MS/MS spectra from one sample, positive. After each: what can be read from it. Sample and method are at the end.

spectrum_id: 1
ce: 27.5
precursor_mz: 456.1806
[280.1330, 4] = C18H18NO2+ (C10H8O3 lost);[281.1365, 7];[290.0812, 8] = C18H12NO3+ (C10H14O2 lost);[304.0600, 7] = C18H10NO4+ (C10H16O lost)
[318.0766, 10] = C19H12NO4+ (C9H14O lost);[319.0839, 44] = C19H13NO4+•;[321.0945, 4];[334.1073, 100] = C20H16NO4+ (C8H10O lost)
Ion C28H26NO5+, likely [M+H]+ of C28H25NO5; structure open.

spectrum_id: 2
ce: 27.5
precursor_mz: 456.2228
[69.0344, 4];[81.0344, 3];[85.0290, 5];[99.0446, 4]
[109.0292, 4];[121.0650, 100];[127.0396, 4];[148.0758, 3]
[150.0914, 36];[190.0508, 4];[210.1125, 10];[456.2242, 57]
Candidate ion formulas, none certain: C22H34NO9+ 0.73. Under C22H34NO9+: peaks explained: 210.1125 C11H16NO3+, 190.0508 C10H8NO3+, 150.0914 C9H12NO+, 127.0396 C6H7O3+, 121.0650 C8H9O+, 85.0290 C4H5O2+.

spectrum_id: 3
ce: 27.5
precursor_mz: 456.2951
[55.0551, 15] = C4H7+;[67.0551, 26] = C5H7+;[69.0706, 13] = C5H9+;[79.0550, 48] = C6H7+
[81.0707, 30] = C6H9+;[91.0548, 12] = C7H7+;[93.0704, 63] = C7H9+;[95.0860, 28] = C7H11+
[107.0859, 51] = C8H11+;[109.1014, 12] = C8H13+;[119.0859, 15] = C9H11+;[121.1013, 54] = C9H13+
[133.1013, 18] = C10H13+;[135.1167, 38] = C10H15+;[144.0656, 14];[149.1326, 16] = C11H17+
[162.0762, 35] = C6H12NO4+;[277.2163, 100] = C18H29O2+ (C6H13NO5 lost);[306.0752, 30];[320.0912, 31]
[333.0634, 12];[334.0708, 27];[398.1008, 20];[412.1160, 21]
[426.0964, 50];[440.1124, 14];[441.1195, 13];[456.2953, 45] = C24H42NO7+ precursor
Ion formula probably C24H42NO7+.

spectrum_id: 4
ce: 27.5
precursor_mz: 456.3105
[60.0451, 5] = C2H6NO+;[67.0552, 6] = C5H7+;[69.0707, 43] = C5H9+;[81.0705, 20] = C6H9+
[82.0657, 3];[83.0862, 4];[93.0702, 5] = C7H9+;[95.0862, 20] = C7H11+
[109.1017, 16] = C8H13+;[110.0965, 4] = C7H12N+;[138.0912, 5] = C8H12NO+;[180.1109, 4]
[185.0962, 16] = C13H13O+;[201.0918, 7] = C13H13O2+;[213.0906, 28] = C14H13O2+;[229.0865, 7] = C14H13O3+
[231.1011, 7] = C14H15O3+;[241.0854, 35] = C15H13O3+;[259.0971, 27] = C15H15O4+ (C13H27N lost);[269.1537, 29] = C18H21O2+ (C10H21NO2 lost)
[281.1535, 4] = C19H21O2+ (C9H21NO2 lost);[297.1505, 6];[315.1590, 100] = C19H23O4+ (C9H19N lost);[337.2154, 7] = C23H29O2+ (C5H13NO2 lost)
[379.1178, 4];[383.2221, 44] = C24H31O4+ (C4H11N lost);[438.3514, 5]
Ion formula probably C28H42NO4+.

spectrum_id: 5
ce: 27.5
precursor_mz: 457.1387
[177.0546, 4] = C10H9O3+;[292.0977, 4] = C18H14NO3+ (C8H7NO3 lost);[320.0917, 100] = C19H14NO4+ (C7H7NO2 lost);[457.1395, 12] = C26H21N2O6+ precursor
Ion formula probably C26H21N2O6+.

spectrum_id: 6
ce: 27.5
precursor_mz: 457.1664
[69.0342, 6] = C4H5O+;[81.0342, 22] = C5H5O+;[85.0292, 16] = C4H5O2+;[87.0560, 42] = C3H7N2O+
[95.0496, 7] = C6H7O+;[96.0450, 6] = C5H6NO+;[97.0288, 7] = C5H5O2+;[108.0448, 17] = C6H6NO+
[122.0602, 11] = C7H8NO+;[127.0391, 7] = C6H7O3+;[133.0609, 20] = C4H9N2O3+;[134.0604, 11] = C8H8NO+
[145.0608, 8] = C5H9N2O3+;[150.0553, 15] = C8H8NO2+;[162.0547, 6] = C9H8NO2+;[165.0659, 15] = C8H9N2O2+
[166.0498, 15] = C8H8NO3+;[167.0817, 6] = C8H11N2O2+;[194.0451, 64] = C9H8NO4+;[195.0769, 9] = C9H11N2O3+
[197.0925, 10] = C9H13N2O3+;[211.0713, 100] = C9H11N2O4+;[241.0821, 9] = C10H13N2O5+;[259.0923, 34] = C10H15N2O6+ (C6H14O7 lost)
[277.1028, 21] = C10H17N2O7+ (C6H12O6 lost);[421.1453, 40] = C16H25N2O11+ (2 H2O lost);[439.1570, 21] = C16H27N2O12+ (H2O lost);[457.1670, 7] = C16H29N2O13+ precursor
Ion C16H29N2O13+, likely [M+H]+ of C16H28N2O13; structure open.

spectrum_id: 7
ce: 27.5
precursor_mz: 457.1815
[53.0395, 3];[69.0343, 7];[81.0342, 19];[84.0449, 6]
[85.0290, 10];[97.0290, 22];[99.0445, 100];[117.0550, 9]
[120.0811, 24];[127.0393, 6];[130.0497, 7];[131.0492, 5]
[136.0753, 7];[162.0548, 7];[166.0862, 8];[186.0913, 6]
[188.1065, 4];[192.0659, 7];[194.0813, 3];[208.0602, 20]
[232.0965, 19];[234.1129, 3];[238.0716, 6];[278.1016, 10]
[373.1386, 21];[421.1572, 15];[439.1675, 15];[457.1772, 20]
Candidate ion formulas, none certain: C20H29N2O10+ 0.69. Top candidate: [M+H]+ of C20H28N2O10. Under C20H29N2O10+: fragment formulas: 373.1386 C19H21N2O6+, 278.1016 C14H16NO5+, 238.0716 C11H12NO5+, 232.0965 C13H14NO3+, 208.0602 C10H10NO4+, 192.0659 C10H10NO3+, 186.0913 C12H12NO+, 166.0862 C9H12NO2+, 162.0548 C9H8NO2+, 136.0753 C8H10NO+, 131.0492 C9H7O+, 130.0497 C5H8NO3+, 127.0393 C6H7O3+, 120.0811 C8H10N+, 117.0550 C5H9O3+, 99.0445 C5H7O2+, 97.0290 C5H5O2+, 85.0290 C4H5O2+, 84.0449 C4H6NO+, 81.0342 C5H5O+, 69.0343 C4H5O+.

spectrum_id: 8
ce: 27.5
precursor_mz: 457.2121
[336.1248, 3];[387.1704, 20] = C24H23N2O3+ (C4H6O lost);[388.1535, 19] = C24H22NO4+ (C4H7N lost);[415.2024, 5] = C26H27N2O3+ (C2H2O lost)
[416.1867, 4] = C26H26NO4+ (C2H3N lost);[429.1811, 73] = C26H25N2O4+ (C2H4 lost);[457.2136, 100] = C28H29N2O4+ precursor
Ion C28H29N2O4+, likely [M+H]+ of C28H28N2O4; structure open.
Structure candidates for C28H28N2O4 [M+H]+, most likely first: CCOc1cc(-c2ccc(OC)cc2)cc(=Nc2ccc(NC(C)=O)cc2)c2c(C)oc(C)c12 0.36; something else 0.64

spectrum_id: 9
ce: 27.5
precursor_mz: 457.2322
[55.0551, 3] = C4H7+;[57.0345, 1] = C3H5O+;[57.0707, 1] = C4H9+;[67.0550, 7] = C5H7+
[69.0707, 6] = C5H9+;[79.0549, 2] = C6H7+;[81.0706, 7] = C6H9+;[83.0863, 2] = C6H11+
[93.0703, 3] = C7H9+;[95.0862, 8] = C7H11+;[97.1016, 1] = C7H13+;[107.0856, 1] = C8H11+
[109.1021, 1] = C8H13+;[119.0861, 1] = C9H11+;[120.9667, 6];[121.1012, 1] = C9H13+
[123.1167, 1] = C9H15+;[149.0725, 1];[169.1342, 1];[174.9849, 1]
[195.0028, 6] = C3H9NaO6P+;[213.0005, 1];[270.2413, 1];[337.2737, 5]
[359.2559, 1] = C21H36NaO3+ (H3PO4 lost);[376.3379, 1];[439.2260, 2];[457.2321, 100] = C21H39NaO7P+ precursor
Tentatively the lipid LPA 18:2 (C21H39O7P, [M+Na]+).

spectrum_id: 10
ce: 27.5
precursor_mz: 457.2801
[67.0551, 13] = C5H7+;[69.0708, 22] = C5H9+;[81.0706, 18] = C6H9+;[93.0704, 14] = C7H9+
[95.0861, 23] = C7H11+;[105.0704, 39] = C8H9+;[107.0859, 21] = C8H11+;[109.1017, 25] = C8H13+
[119.0855, 10] = C9H11+;[121.1014, 19] = C9H13+;[123.1173, 5] = C9H15+;[133.0649, 63] = C9H9O+
[133.1015, 6] = C10H13+;[134.0726, 25] = C9H10O+•;[135.0806, 100] = C9H11O+;[135.1170, 12] = C10H15+
[145.1013, 11] = C11H13+;[147.1168, 14] = C11H15+;[151.0755, 29] = C9H11O2+;[159.1165, 11] = C12H15+
[161.1326, 5] = C12H17+;[165.0369, 53] = C9H9OS+;[167.0523, 5] = C9H11OS+;[179.0526, 17] = C10H11OS+
[277.1616, 14] = C17H25OS+ (C8H20O2S lost);[295.1727, 100] = C17H27O2S+ (C8H18OS lost);[439.3565, 15];[457.2765, 49] = C25H45O3S2+ precursor
Ion C25H45O3S2+, likely [M+H]+ of C25H44O3S2; structure open.

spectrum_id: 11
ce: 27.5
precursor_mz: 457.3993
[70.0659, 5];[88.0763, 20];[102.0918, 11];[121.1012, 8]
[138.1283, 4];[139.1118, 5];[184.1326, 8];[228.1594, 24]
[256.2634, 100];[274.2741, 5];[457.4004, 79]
Candidate ion formulas, none certain: C26H53N2O4+ 0.57. Top candidate: [M+H]+ of C26H52N2O4. Under C26H53N2O4+: fragments: 274.2741 C16H36NO2+, 256.2634 C16H34NO+, 228.1594 C12H22NO3+, 184.1326 C10H18NO2+, 139.1118 C9H15O+, 138.1283 C9H16N+, 121.1012 C9H13+, 102.0918 C5H12NO+, 88.0763 C4H10NO+, 70.0659 C4H8N+.

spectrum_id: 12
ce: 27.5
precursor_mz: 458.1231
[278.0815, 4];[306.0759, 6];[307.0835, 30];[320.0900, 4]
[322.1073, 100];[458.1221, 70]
Candidate ion formulas, none certain: C26H20NO7+ 0.80. Under C26H20NO7+: fragments: 322.1073 C19H16NO4+, 306.0759 C18H12NO4+.

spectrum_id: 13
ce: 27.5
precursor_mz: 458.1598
[320.0902, 2];[321.0975, 2];[336.1223, 3] = C20H18NO4+ (C7H6O2 lost);[400.1188, 4] = C24H18NO5+ (C3H6O lost)
[414.1333, 30] = C25H20NO5+ (C2H4O lost);[415.1405, 3];[426.1339, 8] = C26H20NO5+ (CH4O lost);[428.1127, 25] = C25H18NO6+ (C2H6 lost)
[442.1282, 45] = C26H20NO6+ (CH4 lost);[443.1365, 29] = C26H21NO6+•;[458.1590, 100] = C27H24NO6+ precursor
Ion formula probably C27H24NO6+.

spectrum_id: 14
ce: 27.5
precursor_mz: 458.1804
[163.0389, 4] = C9H7O3+;[296.1281, 100] = C18H18NO3+ (C6H10O5 lost);[458.1818, 20] = C24H28NO8+ precursor
Ion C24H28NO8+, likely [M+H]+ of C24H27NO8; structure open.

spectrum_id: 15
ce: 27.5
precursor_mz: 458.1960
[292.0965, 7] = C18H14NO3+ (C10H14O2 lost);[318.0751, 9] = C19H12NO4+ (C9H16O lost);[320.0912, 15] = C19H14NO4+ (C9H14O lost);[321.0992, 28] = C19H15NO4+•
[334.1066, 4];[336.1228, 100] = C20H18NO4+ (C8H10O lost);[372.1222, 8] = C23H18NO4+ (C5H10O lost);[400.1200, 5]
[414.1332, 3];[428.1074, 4];[458.1947, 44] = C28H28NO5+ precursor
Ion C28H28NO5+, likely [M]+ of C28H28NO5; structure open.

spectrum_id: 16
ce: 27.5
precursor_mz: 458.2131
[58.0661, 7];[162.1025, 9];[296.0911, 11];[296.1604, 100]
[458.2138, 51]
Candidate ion formulas, none certain: C20H32N3O9+ 0.20. Losses from the precursor: C6H10O5 to 296.1604. Fragments with one fitting formula: 162.1025 C9H12N3+.

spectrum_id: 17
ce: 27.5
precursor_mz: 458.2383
[69.0344, 3] = C4H5O+;[71.0500, 12] = C4H7O+;[85.0291, 9] = C4H5O2+;[97.0291, 4] = C5H5O2+
[99.0447, 2];[120.0811, 3] = C8H10N+;[127.0391, 3] = C6H7O3+;[127.1118, 8] = C8H15O+
[137.0597, 4] = C8H9O2+;[142.1224, 4] = C8H16NO+;[149.0600, 4] = C9H9O2+;[163.0750, 5] = C10H11O2+
[175.0753, 19] = C11H11O2+;[177.0908, 6] = C11H13O2+;[178.0868, 3] = C10H12NO2+;[187.0757, 3] = C12H11O2+
[189.0909, 17] = C12H13O2+;[233.1542, 3] = C15H21O2+;[243.1376, 7] = C16H19O2+;[260.1654, 5] = C16H22NO2+ (C6H14O7 lost)
[261.1486, 4] = C16H21O3+ (C6H15NO6 lost);[278.1750, 50] = C16H24NO3+ (C6H12O6 lost);[296.1302, 2];[296.1852, 15] = C16H26NO4+ (C6H10O5 lost)
[417.0348, 2];[458.2388, 100] = C22H36NO9+ precursor
Ion C22H36NO9+, likely [M+H]+ of C22H35NO9; structure open.

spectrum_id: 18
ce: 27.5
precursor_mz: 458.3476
[57.0708, 33] = C4H9+;[62.8901, 3];[71.0864, 51] = C5H11+;[85.1019, 25] = C6H13+
[87.8663, 3];[89.0603, 63];[93.0705, 15] = C7H9+;[105.0705, 5] = C8H9+
[121.0650, 75] = C8H9O+;[133.0867, 24];[147.0802, 7] = C10H11O+;[148.9583, 4]
[163.1110, 4] = C11H15O+;[165.0914, 18] = C10H13O2+;[213.1481, 5] = C12H21O3+;[236.8808, 3]
[247.2052, 16] = C17H27O+;[291.2315, 5];[315.1803, 76] = C16H27O6+ (C9H21N lost);[425.2767, 4]
[435.2039, 4];[441.3214, 100] = C25H45O6+ (NH3 lost)
[M+NH4]+ of C25H44O6; a weak lead is CCCCCCC(C)(C)c1ccc(OCCOCCOCCOCCOCCO)cc1 or something close to it. Likely class: Benzene and substituted derivatives.
Structure candidates for C25H44O6 [M+NH4]+, most likely first: CCCCCCC(C)(C)c1ccc(OCCOCCOCCOCCOCCO)cc1 0.40; CCCCCCCCCc1ccc(OCCOCCOCCOCCOCCO)cc1 0.12; CCC(C)CCC(CC)c1ccc(OCCOCCOCCOCCOCCO)cc1 0.03; something else 0.45

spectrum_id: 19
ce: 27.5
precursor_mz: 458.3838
[55.0551, 6] = C4H7+;[57.0708, 4] = C4H9+;[58.0661, 11] = C3H8N+;[59.0738, 2]
[60.0816, 5] = C3H10N+;[67.0551, 1] = C5H7+;[69.0706, 9] = C5H9+;[70.0660, 4] = C4H8N+
[71.0864, 2] = C5H11+;[75.0449, 1];[79.0552, 1] = C6H7+;[81.0705, 4] = C6H9+
[83.0863, 5] = C6H11+;[85.1024, 1];[87.0449, 1];[88.0762, 8] = C4H10NO+
[95.0862, 2] = C7H11+;[97.1018, 5] = C7H13+;[102.0920, 5] = C5H12NO+;[121.1014, 4] = C9H13+
[139.1121, 4] = C9H15O+;[144.1017, 2] = C7H14NO2+;[169.0856, 1];[229.1434, 29] = C12H21O4+
[256.2632, 34] = C16H34NO+;[426.7767, 1];[458.3847, 100] = C26H52NO5+ precursor
Ion formula probably C26H52NO5+.

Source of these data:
Source given for the study: Coptis chinensis
Instrument: Q Exactive
Dataset: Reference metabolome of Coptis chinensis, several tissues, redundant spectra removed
